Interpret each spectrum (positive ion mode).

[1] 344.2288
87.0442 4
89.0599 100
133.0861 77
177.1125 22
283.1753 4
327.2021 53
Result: Likely heptaethylene glycol, OCCOCCOCCOCCOCCOCCOCCO (C14H30O8, [M+NH4]+). Class: Organooxygen compounds. RT = 132 s.
Ranked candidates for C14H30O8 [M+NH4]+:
heptaethylene glycol, OCCOCCOCCOCCOCCOCCOCCO (0.79)
other (0.21)
Annotated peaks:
87.0442 C4H7O2+
89.0599 C4H9O2+ (*CCOCCO)
133.0861 C6H13O3+ (*CCOCCOCCO)
177.1125 C8H17O4+ (*CCOCCOCCOCCO)
283.1753 C12H27O7+ (*OCCOCCOCCOCCOCCOCCO)
327.2021 C14H31O8+ loss of NH3

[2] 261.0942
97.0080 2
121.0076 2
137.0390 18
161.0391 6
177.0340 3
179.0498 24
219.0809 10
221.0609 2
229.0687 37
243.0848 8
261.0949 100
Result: Tentative composition C9H18NaO7+. This scan alone may not settle the call. RT = 40 s

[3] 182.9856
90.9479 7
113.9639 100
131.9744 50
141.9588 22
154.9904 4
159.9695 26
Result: Likely inorganic or metal-containing ion. RT = 96 s

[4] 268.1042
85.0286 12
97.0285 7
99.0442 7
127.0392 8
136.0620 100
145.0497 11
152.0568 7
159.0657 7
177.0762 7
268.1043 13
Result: Likely Adenosine, Nc1ncnc2c1ncn2C1OC(CO)C(O)C1O (C10H13N5O4, [M+H]+). RT = 30 s.
Ranked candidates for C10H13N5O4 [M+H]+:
Adenosine, Nc1ncnc2c1ncn2C1OC(CO)C(O)C1O (0.77)
other (0.23)
Annotated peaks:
85.0286 C4H5O2+
97.0285 C5H5O2+
99.0442 C5H7O2+
127.0392 C6H7O3+
136.0620 C5H6N5+ protonated adenine
145.0497 C6H9O4+
152.0568 C5H6N5O+
268.1043 C10H14N5O4+ precursor

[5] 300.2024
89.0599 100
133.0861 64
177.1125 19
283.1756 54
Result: [M+NH4]+ of C12H26O7; best candidate, uncertain: Hexaethylene glycol, OCCOCCOCCOCCOCCOCCO. Class: Organooxygen compounds. RT = 110 s.
Ranked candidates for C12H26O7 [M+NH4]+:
Hexaethylene glycol, OCCOCCOCCOCCOCCOCCO (0.67)
other (0.33)
Annotated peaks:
89.0599 C4H9O2+
133.0861 C6H13O3+
283.1756 C12H27O7+ loss of NH3

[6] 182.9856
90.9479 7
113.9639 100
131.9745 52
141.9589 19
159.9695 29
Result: Likely inorganic or metal-containing ion. RT = 134 s

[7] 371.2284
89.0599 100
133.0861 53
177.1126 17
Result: Likely Octaethylene glycol, OCCOCCOCCOCCOCCOCCOCCOCCO (C16H34O9, [M+H]+). Class: Organooxygen compounds. RT = 139 s.
Ranked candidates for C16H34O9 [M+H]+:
Octaethylene glycol, OCCOCCOCCOCCOCCOCCOCCOCCO (0.80)
other (0.20)
Annotated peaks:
89.0599 C4H9O2+ (*CCOCCO)
133.0861 C6H13O3+ (*CCOCCOCCO)
177.1126 C8H17O4+ (*CCOCCOCCOCCO)

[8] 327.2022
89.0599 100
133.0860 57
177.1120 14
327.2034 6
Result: Likely heptaethylene glycol, OCCOCCOCCOCCOCCOCCOCCO (C14H30O8, [M+H]+). Class: Organooxygen compounds. RT = 130 s.
Ranked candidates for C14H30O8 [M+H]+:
heptaethylene glycol, OCCOCCOCCOCCOCCOCCOCCO (0.78)
other (0.22)
Annotated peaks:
89.0599 C4H9O2+ (*CCOCCO)
133.0860 C6H13O3+ (*CCOCCOCCO)
177.1120 C8H17O4+ (*CCOCCOCCOCCO)
327.2034 C14H31O8+ precursor

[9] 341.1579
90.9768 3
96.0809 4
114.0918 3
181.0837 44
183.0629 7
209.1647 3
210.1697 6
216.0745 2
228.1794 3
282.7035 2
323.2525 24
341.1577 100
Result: Tentative composition C15H26NaO7+. RT = 137 s.
Annotated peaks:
181.0837 C8H14NaO3+
183.0629 C7H12NaO4+
341.1577 C15H26NaO7+ precursor

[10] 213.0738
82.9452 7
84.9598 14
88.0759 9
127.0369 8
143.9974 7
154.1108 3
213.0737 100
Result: Composition C8H14NaO5+; not identified further. Another ion of the same compound would help confirm this. RT = 111 s

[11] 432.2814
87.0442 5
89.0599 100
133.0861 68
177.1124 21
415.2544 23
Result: Likely Nonaethylene glycol, OCCOCCOCCOCCOCCOCCOCCOCCOCCO (C18H38O10, [M+NH4]+). Class: Organooxygen compounds. RT = 144 s.
Ranked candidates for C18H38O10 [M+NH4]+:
Nonaethylene glycol, OCCOCCOCCOCCOCCOCCOCCOCCOCCO (0.75)
other (0.25)
Annotated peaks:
87.0442 C4H7O2+
89.0599 C4H9O2+ (*CCOCCO)
133.0861 C6H13O3+ (*CCOCCOCCO)
177.1124 C8H17O4+ (*CCOCCOCCOCCO)
415.2544 C18H39O10+ loss of NH3

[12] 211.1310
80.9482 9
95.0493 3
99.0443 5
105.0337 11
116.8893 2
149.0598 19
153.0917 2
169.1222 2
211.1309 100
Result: Composition C10H20NaO3+; not identified further. Another ion of the same compound would help confirm this. RT = 134 s

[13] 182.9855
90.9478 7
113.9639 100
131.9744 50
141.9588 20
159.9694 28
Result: Likely inorganic or metal-containing ion. RT = 36 s

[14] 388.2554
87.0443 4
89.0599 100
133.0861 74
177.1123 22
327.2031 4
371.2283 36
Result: Likely Octaethylene glycol, OCCOCCOCCOCCOCCOCCOCCOCCO (C16H34O9, [M+NH4]+). Class: Organooxygen compounds. RT = 137 s.
Ranked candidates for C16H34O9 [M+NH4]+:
Octaethylene glycol, OCCOCCOCCOCCOCCOCCOCCOCCO (0.78)
other (0.22)
Annotated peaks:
87.0443 C4H7O2+
89.0599 C4H9O2+ (*CCOCCO)
133.0861 C6H13O3+ (*CCOCCOCCO)
177.1123 C8H17O4+ (*CCOCCOCCOCCO)
327.2031 C14H31O8+ (*OCCOCCOCCOCCOCCOCCOCCO)
371.2283 C16H35O9+ loss of NH3

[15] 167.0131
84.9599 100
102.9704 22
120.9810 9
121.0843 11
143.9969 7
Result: Likely inorganic or metal-containing ion. RT = 31 s

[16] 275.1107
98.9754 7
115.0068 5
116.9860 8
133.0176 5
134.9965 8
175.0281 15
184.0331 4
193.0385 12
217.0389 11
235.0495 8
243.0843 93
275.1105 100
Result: Tentative composition C10H20NaO7+. Another ion of the same compound would help confirm this. RT = 37 s.
Annotated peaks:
243.0843 C9H16NaO6+ loss of CH4O
275.1105 C10H20NaO7+ precursor

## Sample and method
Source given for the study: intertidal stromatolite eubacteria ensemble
Acquired on: Q Exactive
Preparation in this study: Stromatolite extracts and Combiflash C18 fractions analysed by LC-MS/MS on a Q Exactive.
This injection: flag: 7; material: stromatolite; setting: intertidal pool
Dataset: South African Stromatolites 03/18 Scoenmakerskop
